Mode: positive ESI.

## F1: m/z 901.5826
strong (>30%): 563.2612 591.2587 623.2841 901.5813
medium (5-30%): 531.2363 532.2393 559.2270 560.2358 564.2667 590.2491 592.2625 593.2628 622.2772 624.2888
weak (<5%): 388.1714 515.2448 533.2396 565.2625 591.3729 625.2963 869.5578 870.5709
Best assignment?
Tentative composition C56H77N4O6+. This scan alone may not settle the call. Estimated probability 0.73. It comes off at 637 s.
Possible structures for C56H76N4O6 [M+H]+ (probability): C=CC1=C(C)C2=NC1=CC1=NC(=CC3=C(C)C4=C(O)C(OC)(C(=O)OC)C(=C5NC(=C2)C(C)C5CCC(=O)OCC=C(C)CCCC(C)CCCC(C)CCCC(C)C)C4=N3)C(CC)=C1C, p=0.12; not listed, p=0.88
Peak formulas, by exact mass: 901.5813 C56H77N4O6+ precursor; 869.5578 C55H73N4O5+ loss of CH4O; 623.2841 C36H39N4O6+; 622.2772 C36H38N4O6+•; 591.3729 C43H47N2+; 591.2587 C35H35N4O5+; 590.2491 C37H36NO6+; 563.2612 C34H35N4O4+; 531.2363 C33H31N4O3+; 515.2448 C33H31N4O2+

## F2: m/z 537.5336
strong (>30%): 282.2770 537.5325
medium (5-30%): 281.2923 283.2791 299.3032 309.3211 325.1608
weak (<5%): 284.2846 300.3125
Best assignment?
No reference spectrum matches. Candidate ion formulas, none certain: C34H69N2O2+, score 0.19. It comes off at 720 s.

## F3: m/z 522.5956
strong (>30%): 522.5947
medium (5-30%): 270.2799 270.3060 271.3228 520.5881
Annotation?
Tentative composition C36H76N+. It comes off at 681 s.

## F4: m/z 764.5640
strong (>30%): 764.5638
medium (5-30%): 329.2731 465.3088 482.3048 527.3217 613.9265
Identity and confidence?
Composition C42H79NNaO9+; not identified further. This ion alone may not settle the call. It comes off at 621 s.

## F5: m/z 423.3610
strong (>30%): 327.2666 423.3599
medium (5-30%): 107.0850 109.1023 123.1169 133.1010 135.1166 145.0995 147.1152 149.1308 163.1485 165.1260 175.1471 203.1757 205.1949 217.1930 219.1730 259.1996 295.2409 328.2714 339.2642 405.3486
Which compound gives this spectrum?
Tentative composition C30H47O+. It comes off at 562 s.

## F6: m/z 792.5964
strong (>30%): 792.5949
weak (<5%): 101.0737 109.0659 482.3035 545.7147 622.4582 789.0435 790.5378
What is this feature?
Tentative composition C44H83NNaO9+. This scan alone may not settle the call. It comes off at 658 s.

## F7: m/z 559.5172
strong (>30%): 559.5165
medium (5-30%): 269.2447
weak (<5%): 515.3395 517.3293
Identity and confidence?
Composition C34H68N2NaO2+; not identified further. This ion alone may not settle the call. It comes off at 721 s.

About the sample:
Organism or sample type: Alcyonacea (coral)
Mass spectrometer: maXis 4G
Preparation in this study: Extracts analysed on a maXis 4G Q-TOF mass spectrometer.
Sample: material: coral extract; method: maXis 4G, LC-MS/MS
Data set: SIO coral
